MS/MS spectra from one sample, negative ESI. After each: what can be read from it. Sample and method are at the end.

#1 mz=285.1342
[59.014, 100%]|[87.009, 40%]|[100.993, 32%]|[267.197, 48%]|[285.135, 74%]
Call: Ion formula probably C14H21O6-. The spectrum may be mixed. tR 12.3 min. CE 30.
Peak assignments: 59.014 = C2H3O2-; 87.009 = C3H3O3-; 285.135 = C14H21O6- precursor

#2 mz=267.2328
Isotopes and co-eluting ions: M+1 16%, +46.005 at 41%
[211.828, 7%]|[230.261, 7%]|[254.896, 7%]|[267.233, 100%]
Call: Ion formula probably C17H31O2-. This ion alone may not settle the call. tR 12.3 min. CE 30.

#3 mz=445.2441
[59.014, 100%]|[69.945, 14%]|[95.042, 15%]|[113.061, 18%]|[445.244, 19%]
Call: Ion formula probably C22H37O9-. This scan alone may not settle the call. The spectrum may be mixed. tR 12.3 min. CE 30.
Peak assignments: 59.014 = C2H3O2-; 113.061 = C6H9O2-; 445.244 = C22H37O9- precursor

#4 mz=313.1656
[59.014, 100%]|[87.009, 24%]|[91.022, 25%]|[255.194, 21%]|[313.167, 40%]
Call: Ion formula probably C16H25O6-. This scan alone may not settle the call. The spectrum may be mixed. tR 12.3 min. CE 30.
Peak assignments: 59.014 = C2H3O2-; 87.009 = C3H3O3-; 313.167 = C16H25O6- precursor

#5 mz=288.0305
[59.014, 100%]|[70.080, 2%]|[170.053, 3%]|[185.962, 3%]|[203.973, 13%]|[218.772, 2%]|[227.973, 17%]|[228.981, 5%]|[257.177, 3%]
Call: Candidate ion formulas, none certain: C11H12Cl2N3O2- (score 0.64, explains 71%). The first would be C11H13Cl2N3O2 as [M-H]-. If C11H12Cl2N3O2-: assigned ions: 227.973 C8H4Cl2N3O-, 203.973 C6H4Cl2N3O-, 59.014 C2H3O2-. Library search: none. The spectrum may be mixed. tR 12.3 min. CE 30.

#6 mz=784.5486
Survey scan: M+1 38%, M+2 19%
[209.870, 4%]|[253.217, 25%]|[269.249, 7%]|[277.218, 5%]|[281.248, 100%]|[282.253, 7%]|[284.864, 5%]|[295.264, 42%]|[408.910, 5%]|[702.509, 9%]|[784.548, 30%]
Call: Tentatively the lipid PS O-37:3 (C43H80NO9P, [M-H]-). tR 12.3 min. CE 30.
Peak assignments: 253.217 = C16H29O2-; 269.249 = C17H33O2-; 277.218 = C18H29O2-; 281.248 = C18H33O2-; 295.264 = C19H35O2-; 702.509 = C38H73NO8P- (C5H6O lost); 784.548 = C43H79NO9P- precursor

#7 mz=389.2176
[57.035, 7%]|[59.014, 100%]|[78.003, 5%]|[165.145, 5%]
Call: Ion formula probably C19H33O8-. The spectrum may be mixed. tR 12.3 min. CE 30.
Peak assignments: 57.035 = C3H5O-; 59.014 = C2H3O2-

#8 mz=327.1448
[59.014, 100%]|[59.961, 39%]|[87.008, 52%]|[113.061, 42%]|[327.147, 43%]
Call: Ion formula probably C16H23O7-. The spectrum may be mixed. tR 12.3 min. CE 30.
Peak assignments: 59.014 = C2H3O2-; 87.008 = C3H3O3-; 113.061 = C6H9O2-; 327.147 = C16H23O7- precursor

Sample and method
Species: Caenorhabditis elegans
Mass spectrometer: Thermo Orbitrap ID-X Tribrid
Material: whole worms (day 1 adults)
Medium: NGM plates with OP50, 51 mM NaCl
Genotype: osm-8(dr170) mutant
Method: negative mode lipidomics, C18
Time: day 1 adult
Sample: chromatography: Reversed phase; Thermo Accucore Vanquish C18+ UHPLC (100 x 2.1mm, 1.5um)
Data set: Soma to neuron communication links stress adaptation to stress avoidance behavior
